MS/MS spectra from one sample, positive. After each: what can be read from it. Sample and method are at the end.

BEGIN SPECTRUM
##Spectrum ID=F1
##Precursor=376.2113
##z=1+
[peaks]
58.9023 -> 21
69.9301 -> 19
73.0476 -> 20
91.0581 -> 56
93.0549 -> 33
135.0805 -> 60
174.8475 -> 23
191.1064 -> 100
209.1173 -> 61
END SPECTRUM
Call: [M+NH4]+ of C21H26O5; best candidate, uncertain: Bisphenol A (2,3-dihydroxypropyl) glycidyl ether, CC(C)(c1ccc(OCC(O)CO)cc1)c1ccc(OCC2CO2)cc1. Estimated probability 0.55. RT 2.3 min.
Assigned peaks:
  209.1173: C12H17O3+ (loss of C9H13NO2)
  191.1064: C12H15O2+ (loss of C9H15NO3)
  135.0805: C9H11O+
  93.0549: C3H9O3+
Candidates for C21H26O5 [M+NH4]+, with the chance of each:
  Bisphenol A (2,3-dihydroxypropyl) glycidyl ether, CC(C)(c1ccc(OCC(O)CO)cc1)c1ccc(OCC2CO2)cc1: 0.55
  other: 0.45

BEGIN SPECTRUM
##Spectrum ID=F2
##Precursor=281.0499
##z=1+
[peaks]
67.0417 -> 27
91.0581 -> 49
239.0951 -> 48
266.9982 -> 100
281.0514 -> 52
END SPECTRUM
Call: Reads as siloxane background ion. This scan alone may not settle the call. Estimated probability 0.93. RT 2.3 min.

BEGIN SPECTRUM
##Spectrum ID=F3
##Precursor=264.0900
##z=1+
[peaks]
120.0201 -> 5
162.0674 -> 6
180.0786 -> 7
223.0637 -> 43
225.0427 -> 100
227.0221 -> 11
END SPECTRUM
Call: Reads as siloxane background ion. Estimated probability 0.95. RT 2.3 min.

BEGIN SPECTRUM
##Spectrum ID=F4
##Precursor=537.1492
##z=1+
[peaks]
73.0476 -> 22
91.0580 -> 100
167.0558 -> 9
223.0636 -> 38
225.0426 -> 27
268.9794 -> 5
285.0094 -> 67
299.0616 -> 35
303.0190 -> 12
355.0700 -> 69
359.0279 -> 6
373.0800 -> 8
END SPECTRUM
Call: Reads as siloxane background ion. Estimated probability 0.95. RT 2.3 min.

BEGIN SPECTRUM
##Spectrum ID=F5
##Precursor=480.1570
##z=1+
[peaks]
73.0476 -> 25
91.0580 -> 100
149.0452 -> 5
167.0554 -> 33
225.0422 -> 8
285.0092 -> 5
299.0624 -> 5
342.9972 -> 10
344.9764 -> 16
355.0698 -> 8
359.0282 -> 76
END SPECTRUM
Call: Reads as siloxane background ion. Estimated probability 0.95. RT 2.3 min.

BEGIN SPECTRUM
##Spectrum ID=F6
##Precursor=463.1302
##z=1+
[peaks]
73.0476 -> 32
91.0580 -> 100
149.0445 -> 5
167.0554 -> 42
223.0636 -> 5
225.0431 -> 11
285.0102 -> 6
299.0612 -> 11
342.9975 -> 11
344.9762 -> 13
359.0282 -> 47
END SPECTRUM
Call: Ion formula probably C23H22F3N2O3S+. Estimated probability 0.90. RT 2.3 min.
Assigned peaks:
  359.0282: C17H9F2N2O3S+ (loss of C6H13F)
  149.0445: C6H10FOS+
  91.0580: C4H11S+

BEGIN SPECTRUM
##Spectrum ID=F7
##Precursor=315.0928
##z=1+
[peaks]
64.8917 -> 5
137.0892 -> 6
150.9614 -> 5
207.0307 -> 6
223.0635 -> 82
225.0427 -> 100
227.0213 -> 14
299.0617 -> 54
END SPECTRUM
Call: Reads as siloxane background ion. Estimated probability 0.95. RT 2.3 min.

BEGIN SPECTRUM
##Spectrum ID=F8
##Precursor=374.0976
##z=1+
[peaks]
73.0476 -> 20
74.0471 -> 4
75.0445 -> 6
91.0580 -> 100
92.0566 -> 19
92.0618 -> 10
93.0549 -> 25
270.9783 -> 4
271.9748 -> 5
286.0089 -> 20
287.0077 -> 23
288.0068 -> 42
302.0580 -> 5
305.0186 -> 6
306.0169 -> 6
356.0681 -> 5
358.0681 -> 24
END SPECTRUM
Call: Formula candidates: C15H18F2N3O4S+ (score 0.57, explains 57%). Top candidate: [M+H]+ of C15H17F2N3O4S. If C15H18F2N3O4S+: assigned ions: 358.0681 C14H14F2N3O4S+, 302.0580 C15H10F2N3S+, 286.0089 C10H6F2N3O3S+, 93.0549 C3H9O3+, 91.0580 C4H11S+, 75.0445 C3H7O2+. RT 2.3 min.

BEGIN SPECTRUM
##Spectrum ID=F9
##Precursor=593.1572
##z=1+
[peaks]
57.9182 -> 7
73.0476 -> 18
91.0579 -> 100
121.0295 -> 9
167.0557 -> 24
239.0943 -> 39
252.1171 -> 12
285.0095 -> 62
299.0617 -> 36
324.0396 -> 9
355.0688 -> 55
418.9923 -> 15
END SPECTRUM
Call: Reads as siloxane background ion. Estimated probability 0.95. RT 2.3 min.

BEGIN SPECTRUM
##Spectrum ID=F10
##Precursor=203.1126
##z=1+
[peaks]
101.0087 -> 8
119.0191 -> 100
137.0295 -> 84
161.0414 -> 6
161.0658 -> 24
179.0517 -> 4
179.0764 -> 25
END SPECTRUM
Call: Likely magnesium adduct ion: MgC8H19O4+. Estimated probability 0.80. RT 2.3 min.

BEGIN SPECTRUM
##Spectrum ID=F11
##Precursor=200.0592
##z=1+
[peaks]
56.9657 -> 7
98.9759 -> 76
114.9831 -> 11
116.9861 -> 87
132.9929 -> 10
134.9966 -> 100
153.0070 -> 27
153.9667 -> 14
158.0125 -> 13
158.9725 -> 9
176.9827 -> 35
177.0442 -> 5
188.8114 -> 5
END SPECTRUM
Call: Likely calcium adduct ion: CaC8H13N2Na+. Estimated probability 0.68. RT 2.3 min.

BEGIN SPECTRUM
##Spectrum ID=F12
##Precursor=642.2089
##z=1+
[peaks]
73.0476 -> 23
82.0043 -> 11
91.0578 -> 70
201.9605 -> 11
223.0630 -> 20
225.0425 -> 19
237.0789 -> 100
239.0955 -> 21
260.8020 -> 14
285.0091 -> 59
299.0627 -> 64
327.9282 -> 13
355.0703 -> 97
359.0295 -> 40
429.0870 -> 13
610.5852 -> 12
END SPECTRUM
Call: Reads as siloxane background ion. Estimated probability 0.95. RT 2.3 min.

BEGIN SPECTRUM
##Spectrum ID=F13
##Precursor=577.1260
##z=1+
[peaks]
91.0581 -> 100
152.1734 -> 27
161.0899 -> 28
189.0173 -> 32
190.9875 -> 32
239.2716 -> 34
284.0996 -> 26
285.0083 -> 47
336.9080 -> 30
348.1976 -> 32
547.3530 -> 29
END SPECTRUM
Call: Reads as siloxane background ion. This scan alone may not settle the call. Estimated probability 0.93. RT 2.3 min.

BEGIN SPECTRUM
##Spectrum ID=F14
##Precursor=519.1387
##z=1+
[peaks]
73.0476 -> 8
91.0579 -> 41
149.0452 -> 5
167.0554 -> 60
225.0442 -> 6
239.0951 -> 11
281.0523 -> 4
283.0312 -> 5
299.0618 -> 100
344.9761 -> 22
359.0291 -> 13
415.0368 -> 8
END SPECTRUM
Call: Reads as siloxane background ion. Estimated probability 0.95. RT 2.3 min.

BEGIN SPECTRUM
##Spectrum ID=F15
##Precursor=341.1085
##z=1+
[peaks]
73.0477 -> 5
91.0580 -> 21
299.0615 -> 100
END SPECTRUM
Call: Reads as siloxane background ion. Estimated probability 0.95. RT 2.3 min.

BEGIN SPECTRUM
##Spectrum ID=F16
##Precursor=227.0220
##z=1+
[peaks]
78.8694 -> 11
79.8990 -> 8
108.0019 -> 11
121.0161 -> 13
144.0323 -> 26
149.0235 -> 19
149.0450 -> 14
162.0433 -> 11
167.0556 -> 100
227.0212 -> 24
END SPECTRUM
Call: Reads as siloxane background ion. Estimated probability 0.95. RT 2.3 min.

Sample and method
Source: Homo sapiens
Acquired on: Thermo Scientific Q Exactive Orbitrap
Run details: clinical group: secondary progressive multiple sclerosis; material: cerebrospinal fluid; time: run-in start (before transplantation); treatment: intracerebroventricular transplantation of allogeneic neural stem cells; method: lipidomics positive mode; time group: START
Project: Intracerebroventricular Transplantation of Foetal Allogeneic Neural Stem Cells in Patients with Secondary Progressive Multiple Sclerosis (hNSC-SPMS): a phase I dose-escalation clinical trial - Metabolomics Analysis of Human CSF
Repository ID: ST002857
